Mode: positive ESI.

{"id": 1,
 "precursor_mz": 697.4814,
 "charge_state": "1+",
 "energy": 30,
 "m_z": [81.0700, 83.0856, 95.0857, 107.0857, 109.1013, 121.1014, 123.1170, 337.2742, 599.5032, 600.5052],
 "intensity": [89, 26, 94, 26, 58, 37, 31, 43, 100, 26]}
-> A weak lead: PA 36:4, C39H69O8P, [M+H]+. Confidence 0.56. Retention time: 427 s.
Fragment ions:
- 599.5032: C39H67O4+
- 337.2742: C21H37O3+
- 123.1170: C9H15+
- 121.1014: C9H13+
- 109.1013: C8H13+
- 107.0857: C8H11+
- 95.0857: C7H11+
- 83.0856: C6H11+
- 81.0700: C6H9+

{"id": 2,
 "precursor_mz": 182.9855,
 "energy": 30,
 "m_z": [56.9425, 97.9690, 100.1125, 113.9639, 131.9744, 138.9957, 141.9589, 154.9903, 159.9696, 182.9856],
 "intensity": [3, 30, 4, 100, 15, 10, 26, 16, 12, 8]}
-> Likely inorganic or metal-containing ion. Confidence 0.80. Retention time: 427 s.

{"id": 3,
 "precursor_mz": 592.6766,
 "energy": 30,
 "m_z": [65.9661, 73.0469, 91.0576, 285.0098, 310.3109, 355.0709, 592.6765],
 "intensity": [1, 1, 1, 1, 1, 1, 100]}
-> Likely siloxane background ion. This scan alone may not settle the call. Confidence 0.93. Retention time: 427 s.

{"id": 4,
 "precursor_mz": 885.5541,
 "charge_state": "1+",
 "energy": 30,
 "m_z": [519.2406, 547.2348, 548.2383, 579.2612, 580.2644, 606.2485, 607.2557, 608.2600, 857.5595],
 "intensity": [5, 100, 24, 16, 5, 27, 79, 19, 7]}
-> [M+H]+ of C55H72N4O6; a weak lead is Pheophytin-b, C=Cc1c(C)c2cc3nc(c4c5[nH]c(cc6nc(cc1[nH]2)C(C=O)=C6CC)c(C)c5C(=O)C4C(=O)OC)C(CCC(=O)OCC=C(C)CCCC(C)CCCC(C)CCCC(C)C)C3C or something close to it. Confidence 0.65. Retention time: 427 s.
Fragment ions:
- 857.5595: C54H73N4O5+
- 607.2557: C35H35N4O6+
- 606.2485: C35H34N4O6+•
- 579.2612: C34H35N4O5+
- 547.2348: C33H31N4O4+
- 519.2406: C32H31N4O3+
Candidates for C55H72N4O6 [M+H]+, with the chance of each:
- Pheophytin-b, C=Cc1c(C)c2cc3nc(c4c5[nH]c(cc6nc(cc1[nH]2)C(C=O)=C6CC)c(C)c5C(=O)C4C(=O)OC)C(CCC(=O)OCC=C(C)CCCC(C)CCCC(C)CCCC(C)C)C3C, p=0.65
- none of these, p=0.35

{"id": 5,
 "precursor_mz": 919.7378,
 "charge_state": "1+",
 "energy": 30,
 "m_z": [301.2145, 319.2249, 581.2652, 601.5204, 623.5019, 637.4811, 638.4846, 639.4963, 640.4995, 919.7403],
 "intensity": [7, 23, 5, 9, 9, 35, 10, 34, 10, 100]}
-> Ion formula probably C57H100NaO7+. Retention time: 427 s.
Fragment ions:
- 919.7403: C57H100NaO7+ precursor
- 639.4963: C39H68NaO5+
- 637.4811: C39H66NaO5+
- 623.5019: C39H68NaO4+
- 601.5204: C39H69O4+
- 319.2249: C18H32NaO3+
- 301.2145: C18H30NaO2+

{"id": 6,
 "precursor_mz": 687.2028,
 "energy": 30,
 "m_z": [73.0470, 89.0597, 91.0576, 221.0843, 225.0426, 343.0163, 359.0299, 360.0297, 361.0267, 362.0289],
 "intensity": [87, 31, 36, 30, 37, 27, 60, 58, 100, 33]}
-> Likely siloxane background ion. Confidence 0.95. The spectrum may be mixed. Retention time: 427 s.

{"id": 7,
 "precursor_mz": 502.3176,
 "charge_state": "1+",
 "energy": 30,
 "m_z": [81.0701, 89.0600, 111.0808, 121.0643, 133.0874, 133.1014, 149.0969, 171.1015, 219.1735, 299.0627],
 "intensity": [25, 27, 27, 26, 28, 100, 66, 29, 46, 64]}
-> Likely CCCc1ccc(C2OC(C(O)CO)C3OC(c4ccc(CCC)cc4)OC(CCC)C3O2)cc1 or a close isomer (C29H40O6, [M+NH4]+). This scan alone may not settle the call. Confidence 0.84. Retention time: 428 s.
Fragment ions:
- 171.1015: C9H15O3+
- 149.0969: C10H13O+
- 133.1014: C10H13+
- 121.0643: C8H9O+
- 111.0808: C7H11O+
- 81.0701: C6H9+
Candidates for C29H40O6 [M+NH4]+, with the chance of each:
- CCCc1ccc(C2OC(C(O)CO)C3OC(c4ccc(CCC)cc4)OC(CCC)C3O2)cc1, p=0.35
- none of these, p=0.65

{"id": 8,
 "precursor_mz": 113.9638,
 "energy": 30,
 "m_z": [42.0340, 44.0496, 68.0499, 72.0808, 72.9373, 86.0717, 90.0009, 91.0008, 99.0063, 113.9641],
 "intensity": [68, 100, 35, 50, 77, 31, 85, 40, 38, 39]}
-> Unknown. Retention time: 428 s.

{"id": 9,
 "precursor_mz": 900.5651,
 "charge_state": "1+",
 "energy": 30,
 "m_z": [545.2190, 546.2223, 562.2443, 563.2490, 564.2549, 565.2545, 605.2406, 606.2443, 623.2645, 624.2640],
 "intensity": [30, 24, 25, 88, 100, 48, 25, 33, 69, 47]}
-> Ion formula probably C55H74N5O6+. This ion alone may not settle the call. Retention time: 428 s.

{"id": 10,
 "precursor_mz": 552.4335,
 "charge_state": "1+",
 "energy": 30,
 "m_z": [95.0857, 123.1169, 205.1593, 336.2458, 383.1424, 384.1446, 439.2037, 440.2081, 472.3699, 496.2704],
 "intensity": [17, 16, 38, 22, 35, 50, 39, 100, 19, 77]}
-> Fragments with one fitting formula: 123.1169 C9H15+, 95.0857 C7H11+. Retention time: 428 s.

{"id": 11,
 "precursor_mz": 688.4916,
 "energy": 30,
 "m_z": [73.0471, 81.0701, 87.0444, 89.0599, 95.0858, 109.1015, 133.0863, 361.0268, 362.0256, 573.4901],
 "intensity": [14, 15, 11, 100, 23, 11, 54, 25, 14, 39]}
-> Ion formula probably C37H71NO8P+. Class: Glycerophospholipids. Confidence 0.82. The spectrum may be mixed. Retention time: 428 s.
Fragment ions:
- 109.1015: C8H13+
- 95.0858: C7H11+
- 87.0444: C4H7O2+
- 81.0701: C6H9+

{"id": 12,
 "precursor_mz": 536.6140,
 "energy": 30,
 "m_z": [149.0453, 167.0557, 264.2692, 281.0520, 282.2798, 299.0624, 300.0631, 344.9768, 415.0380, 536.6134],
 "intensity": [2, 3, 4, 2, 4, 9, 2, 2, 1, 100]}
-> Unknown. Retention time: 428 s.

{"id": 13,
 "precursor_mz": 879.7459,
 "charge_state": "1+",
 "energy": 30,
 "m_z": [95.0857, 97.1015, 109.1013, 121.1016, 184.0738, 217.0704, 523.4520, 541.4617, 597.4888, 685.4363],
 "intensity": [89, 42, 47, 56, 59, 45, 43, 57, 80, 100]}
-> Fragments with one fitting formula: 121.1016 C9H13+, 109.1013 C8H13+, 97.1015 C7H13+, 95.0857 C7H11+. Retention time: 429 s.

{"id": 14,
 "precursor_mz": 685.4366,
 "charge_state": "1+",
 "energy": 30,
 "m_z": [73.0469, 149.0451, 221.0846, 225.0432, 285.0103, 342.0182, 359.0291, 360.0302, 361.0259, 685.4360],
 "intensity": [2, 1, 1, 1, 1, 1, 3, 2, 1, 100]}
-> Likely siloxane background ion. Confidence 0.95. Retention time: 429 s.

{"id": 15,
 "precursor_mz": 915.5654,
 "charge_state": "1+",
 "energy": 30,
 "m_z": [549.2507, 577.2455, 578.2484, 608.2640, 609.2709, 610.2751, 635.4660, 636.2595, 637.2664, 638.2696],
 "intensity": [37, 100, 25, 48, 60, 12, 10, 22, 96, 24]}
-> Ion formula probably C56H75N4O7+. Confidence 0.52. Retention time: 429 s.
Fragment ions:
- 637.2664: C36H37N4O7+
- 636.2595: C36H36N4O7+•
- 635.4660: C36H63N2O7+
- 609.2709: C35H37N4O6+
- 577.2455: C34H33N4O5+
- 549.2507: C33H33N4O4+

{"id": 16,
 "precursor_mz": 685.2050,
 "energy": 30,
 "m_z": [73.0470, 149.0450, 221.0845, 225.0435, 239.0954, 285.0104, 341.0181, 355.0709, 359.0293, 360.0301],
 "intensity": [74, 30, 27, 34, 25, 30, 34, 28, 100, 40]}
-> Likely siloxane background ion. Confidence 0.95. The spectrum may be mixed. Retention time: 429 s.

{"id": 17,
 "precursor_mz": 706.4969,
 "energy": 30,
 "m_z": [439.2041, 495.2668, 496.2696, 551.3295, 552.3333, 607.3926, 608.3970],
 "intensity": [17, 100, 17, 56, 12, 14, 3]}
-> Formula candidates: C44H69NO4P+ (69% of fragment height). Retention time: 429 s.

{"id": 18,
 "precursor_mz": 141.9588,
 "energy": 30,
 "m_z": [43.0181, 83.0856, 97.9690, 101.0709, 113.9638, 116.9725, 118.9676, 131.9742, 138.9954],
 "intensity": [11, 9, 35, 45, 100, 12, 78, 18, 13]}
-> Likely inorganic or metal-containing ion. Confidence 0.80. Retention time: 429 s.

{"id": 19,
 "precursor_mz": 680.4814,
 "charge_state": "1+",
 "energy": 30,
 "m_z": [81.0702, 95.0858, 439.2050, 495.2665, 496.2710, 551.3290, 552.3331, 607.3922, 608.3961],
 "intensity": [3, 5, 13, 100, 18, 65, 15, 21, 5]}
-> Tentatively Tris(2,4-di-tert-butylphenyl)phosphate, CC(C)(C)c1ccc(OP(=O)(Oc2ccc(C(C)(C)C)cc2C(C)(C)C)Oc2ccc(C(C)(C)C)cc2C(C)(C)C)c(C(C)(C)C)c1 (C42H63O4P, [M+NH4]+). Class: Organic phosphoric acids and derivatives. Confidence 0.60. Retention time: 429 s.
Fragment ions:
- 607.3922: C38H56O4P+
- 551.3290: C34H48O4P+
- 495.2665: C30H40O4P+
- 439.2050: C26H32O4P+
- 95.0858: C7H11+
Candidates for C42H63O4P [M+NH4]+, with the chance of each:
- Tris(2,4-di-tert-butylphenyl)phosphate, CC(C)(C)c1ccc(OP(=O)(Oc2ccc(C(C)(C)C)cc2C(C)(C)C)Oc2ccc(C(C)(C)C)cc2C(C)(C)C)c(C(C)(C)C)c1, p=0.60
- none of these, p=0.40

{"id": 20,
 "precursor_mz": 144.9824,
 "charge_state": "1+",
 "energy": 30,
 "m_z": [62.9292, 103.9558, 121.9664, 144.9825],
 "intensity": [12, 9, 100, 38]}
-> Likely inorganic or metal-containing ion. Confidence 0.80. Retention time: 429 s.

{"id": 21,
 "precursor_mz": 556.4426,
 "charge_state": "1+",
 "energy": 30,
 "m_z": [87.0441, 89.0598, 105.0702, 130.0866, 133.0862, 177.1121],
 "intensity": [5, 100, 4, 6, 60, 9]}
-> Likely Octaethylene glycol monododecyl ether, CCCCCCCCCCCCOCCOCCOCCOCCOCCOCCOCCOCCO or a close isomer (C28H58O9, [M+NH4]+). Class: Organooxygen compounds. Confidence 0.70. Retention time: 430 s.
Fragment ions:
- 177.1121: C8H17O4+
- 133.0862: C6H13O3+
- 89.0598: C4H9O2+
- 87.0441: C4H7O2+
Candidates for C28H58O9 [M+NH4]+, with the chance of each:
- Octaethylene glycol monododecyl ether, CCCCCCCCCCCCOCCOCCOCCOCCOCCOCCOCCOCCO, p=0.70
- none of these, p=0.30

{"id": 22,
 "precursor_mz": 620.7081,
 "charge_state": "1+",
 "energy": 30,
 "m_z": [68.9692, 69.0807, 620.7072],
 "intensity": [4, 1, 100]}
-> Likely inorganic or metal-containing ion. This scan alone may not settle the call. Confidence 0.78. Retention time: 430 s.

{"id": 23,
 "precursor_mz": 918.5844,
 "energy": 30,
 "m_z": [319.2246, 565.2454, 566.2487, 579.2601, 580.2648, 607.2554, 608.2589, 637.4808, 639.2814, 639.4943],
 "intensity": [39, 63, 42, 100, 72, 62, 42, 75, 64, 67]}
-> No annotation. Retention time: 430 s.

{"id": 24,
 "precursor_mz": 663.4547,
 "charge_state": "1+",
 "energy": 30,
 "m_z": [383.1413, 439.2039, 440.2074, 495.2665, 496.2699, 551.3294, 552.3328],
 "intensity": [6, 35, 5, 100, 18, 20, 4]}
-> Likely Tris(2,4-di-tert-butylphenyl)phosphate, CC(C)(C)c1ccc(OP(=O)(Oc2ccc(C(C)(C)C)cc2C(C)(C)C)Oc2ccc(C(C)(C)C)cc2C(C)(C)C)c(C(C)(C)C)c1 (C42H63O4P, [M+H]+). Class: Organic phosphoric acids and derivatives. Confidence 0.83. Retention time: 430 s.
Fragment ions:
- 551.3294: C34H48O4P+
- 495.2665: C30H40O4P+
- 439.2039: C26H32O4P+
- 383.1413: C22H24O4P+
Candidates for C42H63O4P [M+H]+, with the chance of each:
- Tris(2,4-di-tert-butylphenyl)phosphate, CC(C)(C)c1ccc(OP(=O)(Oc2ccc(C(C)(C)C)cc2C(C)(C)C)Oc2ccc(C(C)(C)C)cc2C(C)(C)C)c(C(C)(C)C)c1, p=0.83
- none of these, p=0.17

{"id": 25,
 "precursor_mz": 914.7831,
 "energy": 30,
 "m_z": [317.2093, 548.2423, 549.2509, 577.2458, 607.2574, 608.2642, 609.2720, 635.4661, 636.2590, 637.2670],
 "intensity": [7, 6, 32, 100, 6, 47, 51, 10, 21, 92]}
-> Ion formula probably C57H104NO7+. Much of the strong signal is not assigned to this ion. The spectrum may be mixed. Retention time: 431 s.

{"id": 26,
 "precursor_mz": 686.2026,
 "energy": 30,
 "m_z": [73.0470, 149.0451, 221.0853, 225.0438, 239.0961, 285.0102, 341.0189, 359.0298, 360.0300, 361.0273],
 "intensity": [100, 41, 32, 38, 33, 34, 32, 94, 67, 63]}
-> Likely siloxane background ion. Confidence 0.95. The spectrum may be mixed. Retention time: 431 s.

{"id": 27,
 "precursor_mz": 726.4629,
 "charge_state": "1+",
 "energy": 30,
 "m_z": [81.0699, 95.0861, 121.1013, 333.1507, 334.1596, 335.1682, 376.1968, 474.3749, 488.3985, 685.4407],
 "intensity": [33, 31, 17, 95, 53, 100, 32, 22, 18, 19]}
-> Fragments with one fitting formula: 121.1013 C9H13+, 95.0861 C7H11+, 81.0699 C6H9+. Retention time: 431 s.

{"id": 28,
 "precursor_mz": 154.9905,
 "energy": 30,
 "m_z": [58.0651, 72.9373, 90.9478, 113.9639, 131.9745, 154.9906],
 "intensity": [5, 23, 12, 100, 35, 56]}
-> Likely inorganic or metal-containing ion. Confidence 0.80. Retention time: 431 s.

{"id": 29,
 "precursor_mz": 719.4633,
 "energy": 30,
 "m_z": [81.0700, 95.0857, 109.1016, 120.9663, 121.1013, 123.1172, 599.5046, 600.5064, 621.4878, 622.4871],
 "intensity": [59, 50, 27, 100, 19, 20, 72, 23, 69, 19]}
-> Ion formula probably C39H69NaO8P+. Class: Glycerophospholipids. Confidence 0.90. Retention time: 431 s.
Fragment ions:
- 621.4878: C39H66NaO4+
- 123.1172: C9H15+
- 121.1013: C9H13+
- 109.1016: C8H13+
- 95.0857: C7H11+
- 81.0700: C6H9+

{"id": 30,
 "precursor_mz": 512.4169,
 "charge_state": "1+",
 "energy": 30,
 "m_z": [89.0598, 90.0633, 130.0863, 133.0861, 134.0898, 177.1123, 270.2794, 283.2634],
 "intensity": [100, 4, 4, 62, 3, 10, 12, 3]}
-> [M+NH4]+ of C26H54O8; a weak lead is Dodecylheptaglycol, CCCCCCCCCCCCOCCOCCOCCOCCOCCOCCOCCO or something close to it. Class: Organooxygen compounds. Confidence 0.67. Retention time: 431 s.
Fragment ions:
- 270.2794: C17H36NO+
- 177.1123: C8H17O4+
- 133.0861: C6H13O3+
- 89.0598: C4H9O2+
Candidates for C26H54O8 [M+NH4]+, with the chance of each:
- Dodecylheptaglycol, CCCCCCCCCCCCOCCOCCOCCOCCOCCOCCOCCO, p=0.67
- none of these, p=0.33

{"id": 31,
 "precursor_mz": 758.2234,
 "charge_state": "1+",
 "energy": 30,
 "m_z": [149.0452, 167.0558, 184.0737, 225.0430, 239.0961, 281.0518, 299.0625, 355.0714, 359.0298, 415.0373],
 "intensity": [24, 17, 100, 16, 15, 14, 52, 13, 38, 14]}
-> Fragments with one fitting formula: 149.0452 C5H9O5+. Retention time: 431 s.

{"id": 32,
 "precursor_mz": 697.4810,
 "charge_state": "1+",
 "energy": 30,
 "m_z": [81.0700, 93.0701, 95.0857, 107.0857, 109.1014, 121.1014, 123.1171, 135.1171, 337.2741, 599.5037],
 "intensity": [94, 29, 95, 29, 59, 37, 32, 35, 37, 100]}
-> A weak lead: PA 36:4, C39H69O8P, [M+H]+. Confidence 0.56. Retention time: 431 s.
Fragment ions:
- 599.5037: C39H67O4+
- 337.2741: C21H37O3+
- 135.1171: C10H15+
- 123.1171: C9H15+
- 121.1014: C9H13+
- 109.1014: C8H13+
- 107.0857: C8H11+
- 95.0857: C7H11+
- 93.0701: C7H9+
- 81.0700: C6H9+

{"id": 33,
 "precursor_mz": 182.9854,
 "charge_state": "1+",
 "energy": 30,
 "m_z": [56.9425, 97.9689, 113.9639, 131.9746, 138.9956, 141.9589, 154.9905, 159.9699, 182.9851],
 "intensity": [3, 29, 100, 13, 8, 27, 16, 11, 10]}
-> Likely inorganic or metal-containing ion. Confidence 0.80. Retention time: 431 s.

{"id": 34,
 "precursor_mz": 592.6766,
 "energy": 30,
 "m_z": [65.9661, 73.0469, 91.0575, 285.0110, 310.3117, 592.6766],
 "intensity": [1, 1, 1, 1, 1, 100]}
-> Likely siloxane background ion. Confidence 0.95. Retention time: 431 s.

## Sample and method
Instrument: Thermo Orbitrap Exploris 120
Treatment: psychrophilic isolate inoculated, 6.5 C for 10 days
Material: sterilized milk culture
Method: positive ion mode
Strain: isolate A40
Group: psychrophile
Sample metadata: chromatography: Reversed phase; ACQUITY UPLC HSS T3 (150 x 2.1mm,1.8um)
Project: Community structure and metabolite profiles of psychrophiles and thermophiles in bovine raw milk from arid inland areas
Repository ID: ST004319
